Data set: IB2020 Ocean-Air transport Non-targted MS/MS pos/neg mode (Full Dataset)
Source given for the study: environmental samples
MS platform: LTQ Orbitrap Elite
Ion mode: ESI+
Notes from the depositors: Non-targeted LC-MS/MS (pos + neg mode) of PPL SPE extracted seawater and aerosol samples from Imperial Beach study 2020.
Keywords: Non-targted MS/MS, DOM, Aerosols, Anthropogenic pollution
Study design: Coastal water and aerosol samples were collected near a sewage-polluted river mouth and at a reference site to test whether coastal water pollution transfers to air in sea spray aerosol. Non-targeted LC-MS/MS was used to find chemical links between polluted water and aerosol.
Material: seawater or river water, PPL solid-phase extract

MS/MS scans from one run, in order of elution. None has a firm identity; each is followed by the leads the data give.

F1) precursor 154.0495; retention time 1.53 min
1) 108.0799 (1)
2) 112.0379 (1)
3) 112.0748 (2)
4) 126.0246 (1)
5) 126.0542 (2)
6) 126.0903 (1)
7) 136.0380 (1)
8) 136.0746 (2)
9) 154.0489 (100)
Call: Ion C7H8NO3+, likely [M+H]+ of C7H7NO3; structure open.

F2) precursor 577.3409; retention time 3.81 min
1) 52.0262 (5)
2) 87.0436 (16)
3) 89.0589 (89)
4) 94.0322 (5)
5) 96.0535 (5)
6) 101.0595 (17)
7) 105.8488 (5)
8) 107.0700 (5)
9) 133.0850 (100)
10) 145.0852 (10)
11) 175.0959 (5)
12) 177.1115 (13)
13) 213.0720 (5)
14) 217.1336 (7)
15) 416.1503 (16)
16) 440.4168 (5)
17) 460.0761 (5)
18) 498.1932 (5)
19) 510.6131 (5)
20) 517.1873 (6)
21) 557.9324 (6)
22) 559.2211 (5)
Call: Ion C25H53O14+, likely [M+H]+ of C25H52O14; structure open.
Peak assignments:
87.0436 C4H7O2+
89.0589 C4H9O2+
101.0595 C5H9O2+
107.0700 C4H11O3+
133.0850 C6H13O3+
145.0852 C7H13O3+
175.0959 C8H15O4+
177.1115 C8H17O4+

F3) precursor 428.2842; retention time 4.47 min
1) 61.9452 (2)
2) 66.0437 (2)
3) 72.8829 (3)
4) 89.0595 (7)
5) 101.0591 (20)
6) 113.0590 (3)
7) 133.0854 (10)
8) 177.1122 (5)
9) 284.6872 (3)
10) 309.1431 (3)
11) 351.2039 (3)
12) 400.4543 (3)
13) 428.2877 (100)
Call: Small ions: 133.0854 C6H13O3+, 113.0590 C6H9O2+, 101.0591 C5H9O2+, 89.0595 C4H9O2+. Often a marker: 133.0854 (polyethylene glycol unit), 89.0595 (polyethylene glycol unit); isomers are possible. Candidate ion formulas, none certain: C19H42NO9+, score 0.33.
